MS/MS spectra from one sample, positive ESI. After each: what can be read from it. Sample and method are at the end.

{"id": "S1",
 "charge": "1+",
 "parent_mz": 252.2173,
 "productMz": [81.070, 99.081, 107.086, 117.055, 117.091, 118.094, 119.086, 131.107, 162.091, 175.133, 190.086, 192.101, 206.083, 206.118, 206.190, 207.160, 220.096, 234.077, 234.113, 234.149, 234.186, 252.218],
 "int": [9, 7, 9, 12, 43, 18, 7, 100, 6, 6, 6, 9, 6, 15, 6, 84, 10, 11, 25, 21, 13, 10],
 "assignment": ["C6H9+", "C6H11O+", "C8H11+", "C5H9O3+", "C6H13O2+", "", "C9H11+", "C7H15O2+", "", "C9H19O3+ (C3H11NO lost)", "", "", "", "", "", "C10H23O4+ (C2H7N lost)", "", "", "", "", "", "precursor"]}
Likely formula C12H26O4 ([M+NH4]+, ion C12H30NO4+). Confidence 0.88. Retention 4.5 min.

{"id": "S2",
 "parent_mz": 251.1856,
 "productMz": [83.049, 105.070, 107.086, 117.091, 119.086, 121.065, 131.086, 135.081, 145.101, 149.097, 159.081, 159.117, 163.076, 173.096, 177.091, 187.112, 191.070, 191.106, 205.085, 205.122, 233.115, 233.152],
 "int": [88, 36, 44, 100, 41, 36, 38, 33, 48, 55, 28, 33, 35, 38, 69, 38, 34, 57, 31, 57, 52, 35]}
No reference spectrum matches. Formula: undetermined. Small ions: 117.091 C6H13O2+. Retention 4.7 min.

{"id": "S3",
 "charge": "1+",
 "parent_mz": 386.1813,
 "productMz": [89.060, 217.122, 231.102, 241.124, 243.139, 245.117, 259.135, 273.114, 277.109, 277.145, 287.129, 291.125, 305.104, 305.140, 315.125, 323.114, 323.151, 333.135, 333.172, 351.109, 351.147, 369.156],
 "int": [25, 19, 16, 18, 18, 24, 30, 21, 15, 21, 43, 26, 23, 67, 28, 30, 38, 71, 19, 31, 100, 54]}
Likely formula C18H24O8 ([M+NH4]+, ion C18H28NO8+). Retention 4.7 min.

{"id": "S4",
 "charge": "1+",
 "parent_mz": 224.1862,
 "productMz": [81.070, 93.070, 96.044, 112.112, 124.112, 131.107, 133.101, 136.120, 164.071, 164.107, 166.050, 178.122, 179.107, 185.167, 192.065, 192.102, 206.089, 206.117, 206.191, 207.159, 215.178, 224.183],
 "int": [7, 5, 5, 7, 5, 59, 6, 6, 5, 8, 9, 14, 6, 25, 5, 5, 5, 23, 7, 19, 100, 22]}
Likely formula C10H22O4 ([M+NH4]+, ion C10H26NO4+). Retention 4.7 min.

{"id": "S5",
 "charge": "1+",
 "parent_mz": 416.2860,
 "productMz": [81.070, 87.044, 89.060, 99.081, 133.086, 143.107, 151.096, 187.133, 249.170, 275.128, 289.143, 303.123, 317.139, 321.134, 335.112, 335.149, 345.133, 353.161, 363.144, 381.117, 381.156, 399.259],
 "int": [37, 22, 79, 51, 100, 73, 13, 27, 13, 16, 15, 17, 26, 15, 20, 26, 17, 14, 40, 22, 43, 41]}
Likely formula C18H38O9 ([M+NH4]+, ion C18H42NO9+). Retention 4.8 min.

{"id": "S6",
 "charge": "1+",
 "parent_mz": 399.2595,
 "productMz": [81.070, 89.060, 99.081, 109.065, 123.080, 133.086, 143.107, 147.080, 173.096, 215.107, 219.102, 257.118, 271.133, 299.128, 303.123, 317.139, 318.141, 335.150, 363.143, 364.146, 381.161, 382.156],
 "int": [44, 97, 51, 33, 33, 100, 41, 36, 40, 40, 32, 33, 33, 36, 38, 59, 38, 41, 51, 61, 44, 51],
 "assignment": ["C6H9+", "C4H9O2+", "C6H11O+", "C7H9O+", "C8H11O+", "C6H13O3+", "C8H15O2+", "C10H11O+", "C12H13O+", "C14H15O2+", "C13H15O3+", "", "", "", "", "", "", "", "", "", "", ""]}
Likely formula C18H38O9 ([M+H]+, ion C18H39O9+). Likely class: Organooxygen compounds. Confidence 0.89. Retention 4.8 min.

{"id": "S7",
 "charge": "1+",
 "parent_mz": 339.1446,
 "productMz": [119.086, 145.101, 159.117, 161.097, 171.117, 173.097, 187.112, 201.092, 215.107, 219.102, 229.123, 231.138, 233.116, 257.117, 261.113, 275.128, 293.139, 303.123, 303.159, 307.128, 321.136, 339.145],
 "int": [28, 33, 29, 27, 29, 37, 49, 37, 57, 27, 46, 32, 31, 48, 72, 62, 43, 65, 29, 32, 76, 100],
 "assignment": ["C9H11+", "C11H13+", "C12H15+", "C11H13O+", "C13H15+", "C12H13O+", "C13H15O+", "C13H13O2+", "C14H15O2+", "C13H15O3+", "C15H17O2+", "C15H19O2+", "", "C16H17O3+ (CH6O4 lost)", "C15H17O4+ (C2H6O3 lost)", "C16H19O4+ (CH2O2 + H2O lost)", "C16H21O5+ (CH2O2 lost)", "C17H19O5+ (2 H2O lost)", "", "", "", "precursor"]}
Likely formula C17H22O7 ([M+H]+, ion C17H23O7+). Confidence 0.94. Retention 4.8 min.

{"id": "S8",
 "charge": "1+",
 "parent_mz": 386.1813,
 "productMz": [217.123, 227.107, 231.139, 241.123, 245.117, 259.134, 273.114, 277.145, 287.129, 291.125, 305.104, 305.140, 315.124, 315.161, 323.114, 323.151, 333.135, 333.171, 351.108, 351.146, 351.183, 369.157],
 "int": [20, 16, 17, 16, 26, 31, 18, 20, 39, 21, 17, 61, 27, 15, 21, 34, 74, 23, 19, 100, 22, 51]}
Likely formula C18H24O8 ([M+NH4]+, ion C18H28NO8+). Retention 4.8 min.

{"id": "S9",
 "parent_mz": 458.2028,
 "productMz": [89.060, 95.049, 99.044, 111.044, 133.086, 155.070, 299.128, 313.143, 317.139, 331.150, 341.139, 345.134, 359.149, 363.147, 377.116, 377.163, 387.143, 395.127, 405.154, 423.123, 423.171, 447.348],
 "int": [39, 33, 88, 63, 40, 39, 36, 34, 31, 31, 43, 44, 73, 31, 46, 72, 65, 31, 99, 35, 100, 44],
 "assignment": ["C4H9O2+", "C6H7O+", "C5H7O2+", "C6H7O2+", "C6H13O3+", "C8H11O3+", "C18H19O4+", "C19H21O4+", "C18H21O5+", "", "C20H21O5+", "C19H21O6+", "C20H23O6+ (CH9NO4 lost)", "", "", "", "C21H23O7+ (H9NO3 lost)", "", "C21H25O8+ (2 H2O + NH3 lost)", "", "", ""]}
Ion formula C21H32NO10+; adduct and structure open. Confidence 0.99. Retention 4.8 min.

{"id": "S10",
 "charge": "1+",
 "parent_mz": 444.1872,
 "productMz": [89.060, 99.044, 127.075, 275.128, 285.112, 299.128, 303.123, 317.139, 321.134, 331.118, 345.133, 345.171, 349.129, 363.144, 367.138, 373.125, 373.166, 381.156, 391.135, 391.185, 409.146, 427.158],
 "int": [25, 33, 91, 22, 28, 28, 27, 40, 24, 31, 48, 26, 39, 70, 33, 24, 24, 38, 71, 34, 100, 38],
 "assignment": ["C4H9O2+", "C5H7O2+", "C7H11O2+", "C16H19O4+", "C17H17O4+", "C18H19O4+", "C17H19O5+", "C18H21O5+", "C17H21O6+", "C18H19O6+", "C19H21O6+ (CH9NO4 lost)", "", "C18H21O7+ (C2H9NO3 lost)", "C19H23O7+ (CH7NO3 lost)", "C18H23O8+ (C2H7NO2 lost)", "", "", "C19H25O8+ (CH5NO2 lost)", "", "C17H29NO9+•", "", ""]}
Ion formula C20H30NO10+; adduct and structure open. Confidence 1.00. Retention 5.0 min.

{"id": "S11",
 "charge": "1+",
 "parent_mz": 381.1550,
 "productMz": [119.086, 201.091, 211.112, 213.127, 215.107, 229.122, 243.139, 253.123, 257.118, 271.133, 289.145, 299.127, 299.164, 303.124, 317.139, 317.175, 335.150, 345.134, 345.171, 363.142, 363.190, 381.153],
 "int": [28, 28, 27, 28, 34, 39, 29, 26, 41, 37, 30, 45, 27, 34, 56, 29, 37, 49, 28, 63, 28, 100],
 "assignment": ["C9H11+", "C13H13O2+", "C15H15O+", "C15H17O+", "C14H15O2+", "C15H17O2+", "C16H19O2+", "C17H17O2+", "C16H17O3+", "C17H19O3+", "C17H21O4+ (C2H4O4 lost)", "C18H19O4+ (CH6O4 lost)", "", "C17H19O5+ (C2H6O3 lost)", "C18H21O5+ (CH2O2 + H2O lost)", "", "C18H23O6+ (CH2O2 lost)", "C19H21O6+ (2 H2O lost)", "", "", "", "precursor"]}
Likely formula C19H24O8 ([M+H]+, ion C19H25O8+). Confidence 0.94. Retention 5.1 min.

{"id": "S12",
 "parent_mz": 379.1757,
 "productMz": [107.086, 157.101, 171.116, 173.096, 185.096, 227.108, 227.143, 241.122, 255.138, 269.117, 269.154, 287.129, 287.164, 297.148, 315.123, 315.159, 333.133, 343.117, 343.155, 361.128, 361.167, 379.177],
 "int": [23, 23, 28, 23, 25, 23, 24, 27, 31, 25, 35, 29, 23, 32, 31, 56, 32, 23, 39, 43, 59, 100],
 "assignment": ["C8H11+", "C12H13+", "C13H15+", "C12H13O+", "C13H13O+", "C15H15O2+", "C16H19O+", "C16H17O2+", "C17H19O2+", "C17H17O3+", "C18H21O2+", "C17H19O4+ (C3H8O3 lost)", "C18H23O3+ (C2H4O4 lost)", "C19H21O3+ (CH6O4 lost)", "C18H19O5+ (C2H8O2 lost)", "C19H23O4+ (CH2O2 + H2O lost)", "C18H21O6+ (C2H6O lost)", "", "C20H23O5+ (2 H2O lost)", "", "", "precursor"]}
Likely formula C20H26O7 ([M+H]+, ion C20H27O7+). Confidence 0.92. Retention 5.2 min.

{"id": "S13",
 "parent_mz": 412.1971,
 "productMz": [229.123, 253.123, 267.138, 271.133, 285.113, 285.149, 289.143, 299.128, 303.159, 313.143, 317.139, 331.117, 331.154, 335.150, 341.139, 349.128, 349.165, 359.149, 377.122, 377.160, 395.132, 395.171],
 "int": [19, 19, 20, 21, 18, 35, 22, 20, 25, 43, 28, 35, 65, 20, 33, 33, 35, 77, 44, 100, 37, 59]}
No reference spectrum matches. Tentative formulas, best first: C20H30NO8+ (89% of fragment height). If right, neutral C20H26O8, [M+NH4]+. Under C20H30NO8+: main product ions: 395.171 C20H27O8+, 377.160 C20H25O7+, 359.149 C20H23O6+, 349.165 C19H25O6+, 349.128 C18H21O7+, 341.139 C20H21O5+, 335.150 C18H23O6+, 331.154 C19H23O5+, 331.117 C18H19O6+, 317.139 C18H21O5+, 313.143 C19H21O4+, 303.159 C18H23O4+, 299.128 C18H19O4+, 289.143 C17H21O4+, 285.149 C18H21O3+, 285.113 C17H17O4+, 271.133 C17H19O3+, 267.138 C18H19O2+, 253.123 C17H17O2+, 229.123 C15H17O2+. Losses from the precursor: NH3 to 395.171, H2O + NH3 to 377.160. Retention 5.2 min.

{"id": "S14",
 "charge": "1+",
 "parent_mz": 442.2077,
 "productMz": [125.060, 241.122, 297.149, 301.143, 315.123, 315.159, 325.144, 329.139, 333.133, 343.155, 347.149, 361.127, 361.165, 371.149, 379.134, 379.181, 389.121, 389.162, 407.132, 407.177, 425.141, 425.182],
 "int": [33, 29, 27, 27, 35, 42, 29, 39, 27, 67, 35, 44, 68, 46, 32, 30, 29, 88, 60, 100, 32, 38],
 "assignment": ["C7H9O2+", "C16H17O2+", "C19H21O3+", "C18H21O4+", "C18H19O5+", "C19H23O4+", "C20H21O4+", "C19H21O5+", "C18H21O6+", "C20H23O5+ (CH9NO4 lost)", "C19H23O6+ (C2H9NO3 lost)", "C19H21O7+ (C2H11NO2 lost)", "C20H25O6+ (CH7NO3 lost)", "C21H23O6+ (H9NO3 lost)", "", "", "", "C21H25O7+ (2 H2O + NH3 lost)", "", "", "", "C21H29O9+ (NH3 lost)"]}
Likely formula C21H28O9 ([M+NH4]+, ion C21H32NO9+). Confidence 0.96. Retention 5.2 min.

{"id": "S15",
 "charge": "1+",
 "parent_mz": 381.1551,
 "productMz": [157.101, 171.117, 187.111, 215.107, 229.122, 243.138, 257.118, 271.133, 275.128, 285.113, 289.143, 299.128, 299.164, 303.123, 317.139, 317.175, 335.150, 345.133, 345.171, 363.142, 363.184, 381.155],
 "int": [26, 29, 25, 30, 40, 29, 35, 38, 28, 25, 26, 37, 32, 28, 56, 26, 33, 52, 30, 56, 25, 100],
 "assignment": ["C12H13+", "C13H15+", "C13H15O+", "C14H15O2+", "C15H17O2+", "C16H19O2+", "C16H17O3+", "C17H19O3+", "C16H19O4+", "C17H17O4+ (C2H8O4 lost)", "C17H21O4+ (C2H4O4 lost)", "C18H19O4+ (CH6O4 lost)", "", "C17H19O5+ (C2H6O3 lost)", "C18H21O5+ (CH2O2 + H2O lost)", "", "C18H23O6+ (CH2O2 lost)", "C19H21O6+ (2 H2O lost)", "", "", "", "precursor"]}
Likely formula C19H24O8 ([M+H]+, ion C19H25O8+). Confidence 0.95. Retention 5.3 min.

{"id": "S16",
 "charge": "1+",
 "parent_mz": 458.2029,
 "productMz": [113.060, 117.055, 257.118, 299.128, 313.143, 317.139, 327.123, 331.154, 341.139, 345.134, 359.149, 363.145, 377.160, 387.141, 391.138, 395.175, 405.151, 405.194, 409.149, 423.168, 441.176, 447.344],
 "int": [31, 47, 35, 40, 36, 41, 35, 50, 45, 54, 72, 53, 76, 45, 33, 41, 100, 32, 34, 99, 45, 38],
 "assignment": ["C6H9O2+", "C5H9O3+", "", "C18H19O4+", "C19H21O4+", "C18H21O5+", "C19H19O5+", "C19H23O5+", "C20H21O5+", "C19H21O6+", "C20H23O6+ (CH9NO4 lost)", "C19H23O7+ (C2H9NO3 lost)", "C20H25O7+ (CH7NO3 lost)", "", "C20H23O8+ (CH9NO2 lost)", "", "", "", "C20H25O9+ (CH7NO lost)", "", "C21H29O10+ (NH3 lost)", ""]}
Ion formula C21H32NO10+; adduct and structure open. Confidence 1.00. Retention 5.3 min.

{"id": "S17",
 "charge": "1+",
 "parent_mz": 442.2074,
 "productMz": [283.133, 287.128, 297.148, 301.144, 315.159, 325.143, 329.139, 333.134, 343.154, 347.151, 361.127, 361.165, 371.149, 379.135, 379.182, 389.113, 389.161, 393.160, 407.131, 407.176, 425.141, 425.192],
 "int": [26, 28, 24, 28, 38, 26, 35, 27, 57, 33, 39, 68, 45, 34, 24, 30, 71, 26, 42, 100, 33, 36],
 "assignment": ["C18H19O3+", "", "C19H21O3+", "C18H21O4+", "C19H23O4+", "C20H21O4+", "C19H21O5+", "C18H21O6+", "C20H23O5+ (CH9NO4 lost)", "C19H23O6+ (C2H9NO3 lost)", "C19H21O7+ (C2H11NO2 lost)", "C20H25O6+ (CH7NO3 lost)", "C21H23O6+ (H9NO3 lost)", "", "", "", "C21H25O7+ (2 H2O + NH3 lost)", "", "", "", "", ""]}
Likely formula C21H28O9 ([M+NH4]+, ion C21H32NO9+). Confidence 0.97. Retention 5.4 min.

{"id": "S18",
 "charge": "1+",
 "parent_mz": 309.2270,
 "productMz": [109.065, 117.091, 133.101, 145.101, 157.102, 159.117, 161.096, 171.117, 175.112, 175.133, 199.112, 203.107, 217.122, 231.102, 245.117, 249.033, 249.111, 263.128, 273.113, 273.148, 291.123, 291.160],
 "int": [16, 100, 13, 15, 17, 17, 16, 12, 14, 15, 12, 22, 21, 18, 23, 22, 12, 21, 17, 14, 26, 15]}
Likely formula C15H32O6 ([M+H]+, ion C15H33O6+). Retention 5.4 min.

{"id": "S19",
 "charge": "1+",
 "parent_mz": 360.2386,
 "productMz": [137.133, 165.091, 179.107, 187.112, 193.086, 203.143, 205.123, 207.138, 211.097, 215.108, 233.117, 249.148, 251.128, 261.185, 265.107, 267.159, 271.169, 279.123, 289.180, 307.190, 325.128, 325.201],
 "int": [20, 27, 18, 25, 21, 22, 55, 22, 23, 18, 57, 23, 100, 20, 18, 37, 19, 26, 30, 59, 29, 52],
 "assignment": ["C10H17+", "C10H13O2+", "C11H15O2+", "C13H15O+", "C11H13O3+", "", "", "", "", "", "", "C15H21O3+", "", "C17H25O2+ (CH9NO4 lost)", "", "C15H23O4+ (C3H11NO2 lost)", "C18H23O2+ (H11NO4 lost)", "", "C18H25O3+ (H9NO3 lost)", "C18H27O4+ (2 H2O + NH3 lost)", "", "C18H29O5+ (H2O + NH3 lost)"]}
Likely formula C18H30O6 ([M+NH4]+, ion C18H34NO6+). Confidence 0.98. Retention 5.6 min.

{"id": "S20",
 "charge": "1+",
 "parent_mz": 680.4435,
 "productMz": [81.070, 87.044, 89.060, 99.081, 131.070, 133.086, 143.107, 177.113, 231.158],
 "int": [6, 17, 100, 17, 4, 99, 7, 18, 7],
 "assignment": ["C6H9+", "C4H7O2+", "C4H9O2+", "C6H11O+", "C6H11O3+", "C6H13O3+", "C8H15O2+", "C8H17O4+", ""]}
Tentatively OCCOCCOCCOCCOCCOCCOCCCCOCCOCCOCCOCCOCCOCCOCCO or a related isomer (C30H62O15, [M+NH4]+). Likely class: Organooxygen compounds. Confidence 0.52. Retention 5.7 min.
Chance of each structure for C30H62O15 [M+NH4]+: CCOCCOCCOCCOCCOCCOCCOCCOCCOCCOCCOCCOCCOCCOCCO (30%) | OCCOCCOCCOCCOCCOCCOCCCCOCCOCCOCCOCCOCCOCCOCCO (17%) | not listed (53%)

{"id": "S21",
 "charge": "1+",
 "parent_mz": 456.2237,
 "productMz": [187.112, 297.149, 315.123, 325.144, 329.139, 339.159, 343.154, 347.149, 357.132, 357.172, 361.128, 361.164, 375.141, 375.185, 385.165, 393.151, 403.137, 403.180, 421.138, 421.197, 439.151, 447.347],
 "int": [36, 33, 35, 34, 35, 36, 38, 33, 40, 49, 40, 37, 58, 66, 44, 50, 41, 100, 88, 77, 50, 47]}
Likely formula C22H30O9 ([M+NH4]+, ion C22H34NO9+). Retention 5.8 min.

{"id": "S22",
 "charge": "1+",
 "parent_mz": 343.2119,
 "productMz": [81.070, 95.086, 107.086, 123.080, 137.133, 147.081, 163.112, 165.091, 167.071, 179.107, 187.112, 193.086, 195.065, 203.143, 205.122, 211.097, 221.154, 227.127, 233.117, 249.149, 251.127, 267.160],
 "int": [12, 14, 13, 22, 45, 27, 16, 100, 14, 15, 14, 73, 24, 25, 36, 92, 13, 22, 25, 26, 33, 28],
 "assignment": ["C6H9+", "C7H11+", "C8H11+", "C8H11O+", "C10H17+", "C10H11O+", "C11H15O+", "C10H13O2+", "C9H11O3+", "C11H15O2+", "C13H15O+", "", "", "", "", "C11H15O4+", "C14H21O2+", "C12H19O4+", "", "C15H21O3+ (C3H10O3 lost)", "", "C15H23O4+ (C3H8O2 lost)"]}
Likely formula C18H30O6 ([M+H]+, ion C18H31O6+). Confidence 0.80. Retention 5.8 min.

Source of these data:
Organism listed for the study: Coral reef
Study design: Exudates released by coral reef primary producers (two corals and three algal types) from Mo'orea were profiled by untargeted LC-MS/MS in incubation experiments. The design compares producer incubations with control seawater aquaria, in day and night incubations.
Setting: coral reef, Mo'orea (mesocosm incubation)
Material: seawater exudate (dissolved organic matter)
Study: IIN - Coral Reef Metabolites Moorea
Tags: GNPS, iin, coral reef, Moorea
MassIVE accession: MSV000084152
